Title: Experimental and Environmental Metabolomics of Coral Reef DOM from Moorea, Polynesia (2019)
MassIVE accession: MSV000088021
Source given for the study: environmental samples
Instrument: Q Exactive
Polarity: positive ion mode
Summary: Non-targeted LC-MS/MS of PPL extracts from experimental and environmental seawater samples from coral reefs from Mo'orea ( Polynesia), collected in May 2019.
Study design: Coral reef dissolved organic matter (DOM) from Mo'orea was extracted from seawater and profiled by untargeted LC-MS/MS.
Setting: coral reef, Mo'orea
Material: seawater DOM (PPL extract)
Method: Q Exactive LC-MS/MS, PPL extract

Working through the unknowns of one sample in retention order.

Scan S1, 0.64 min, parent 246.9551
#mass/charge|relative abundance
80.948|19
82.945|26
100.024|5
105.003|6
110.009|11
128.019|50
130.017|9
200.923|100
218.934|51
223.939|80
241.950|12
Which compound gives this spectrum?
Likely inorganic or metal-containing ion.

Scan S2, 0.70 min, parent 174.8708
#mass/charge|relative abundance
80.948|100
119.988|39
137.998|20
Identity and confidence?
Likely inorganic or metal-containing ion.

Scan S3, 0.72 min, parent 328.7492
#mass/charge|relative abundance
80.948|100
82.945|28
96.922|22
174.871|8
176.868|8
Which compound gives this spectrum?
Likely inorganic or metal-containing ion.

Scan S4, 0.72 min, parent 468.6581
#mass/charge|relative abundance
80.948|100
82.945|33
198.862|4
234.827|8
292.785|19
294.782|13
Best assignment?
Likely inorganic or metal-containing ion.

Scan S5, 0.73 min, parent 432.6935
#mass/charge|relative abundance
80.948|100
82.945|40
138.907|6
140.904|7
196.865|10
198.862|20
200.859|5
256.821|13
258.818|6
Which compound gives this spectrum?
Likely inorganic or metal-containing ion.

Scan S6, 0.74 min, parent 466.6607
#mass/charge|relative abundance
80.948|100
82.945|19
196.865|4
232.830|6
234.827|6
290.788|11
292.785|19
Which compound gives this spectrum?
Likely inorganic or metal-containing ion.

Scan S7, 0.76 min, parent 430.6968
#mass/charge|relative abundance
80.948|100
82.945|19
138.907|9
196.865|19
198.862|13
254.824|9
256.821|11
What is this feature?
Likely inorganic or metal-containing ion.

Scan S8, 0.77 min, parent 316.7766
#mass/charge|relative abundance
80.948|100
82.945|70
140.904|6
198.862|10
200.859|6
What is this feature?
Likely inorganic or metal-containing ion.

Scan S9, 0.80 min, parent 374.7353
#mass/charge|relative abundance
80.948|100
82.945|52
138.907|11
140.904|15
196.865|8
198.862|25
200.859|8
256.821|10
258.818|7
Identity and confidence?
Likely inorganic or metal-containing ion.

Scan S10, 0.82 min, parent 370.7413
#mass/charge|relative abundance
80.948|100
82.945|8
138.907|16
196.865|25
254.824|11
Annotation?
Likely inorganic or metal-containing ion.

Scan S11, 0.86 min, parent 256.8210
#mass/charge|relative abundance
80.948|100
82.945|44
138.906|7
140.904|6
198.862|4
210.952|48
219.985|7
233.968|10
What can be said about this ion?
Likely inorganic or metal-containing ion.

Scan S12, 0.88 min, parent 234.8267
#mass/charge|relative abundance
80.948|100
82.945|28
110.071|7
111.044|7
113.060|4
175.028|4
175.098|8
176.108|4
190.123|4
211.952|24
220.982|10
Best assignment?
No formula scored well. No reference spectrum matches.

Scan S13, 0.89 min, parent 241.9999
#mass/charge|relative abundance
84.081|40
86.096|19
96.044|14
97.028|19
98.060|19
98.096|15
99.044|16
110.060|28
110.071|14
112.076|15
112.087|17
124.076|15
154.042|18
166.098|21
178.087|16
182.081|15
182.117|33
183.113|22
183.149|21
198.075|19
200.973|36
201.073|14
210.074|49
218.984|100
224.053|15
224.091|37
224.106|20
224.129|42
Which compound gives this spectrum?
Likely inorganic or metal-containing ion. This scan alone may not settle the call.

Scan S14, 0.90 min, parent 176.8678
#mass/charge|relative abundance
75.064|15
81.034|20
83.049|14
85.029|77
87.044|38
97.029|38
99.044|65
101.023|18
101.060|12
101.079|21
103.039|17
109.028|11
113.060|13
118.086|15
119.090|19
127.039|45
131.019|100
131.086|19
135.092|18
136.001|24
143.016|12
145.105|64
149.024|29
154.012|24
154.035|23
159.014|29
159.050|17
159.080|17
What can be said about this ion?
No formula scored well. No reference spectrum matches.

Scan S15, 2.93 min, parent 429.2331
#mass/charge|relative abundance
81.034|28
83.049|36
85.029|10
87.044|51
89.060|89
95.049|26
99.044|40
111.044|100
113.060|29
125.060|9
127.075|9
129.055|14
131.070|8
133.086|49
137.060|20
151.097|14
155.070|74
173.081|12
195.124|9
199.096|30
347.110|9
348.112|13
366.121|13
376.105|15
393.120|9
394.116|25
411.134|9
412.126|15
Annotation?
Assigned ions: 111.044 C6H7O2+, 89.060 C4H9O2+. C18H37O11+; most likely C18H36O11 as [M+H]+. No structure assigned. Class: Organooxygen compounds.
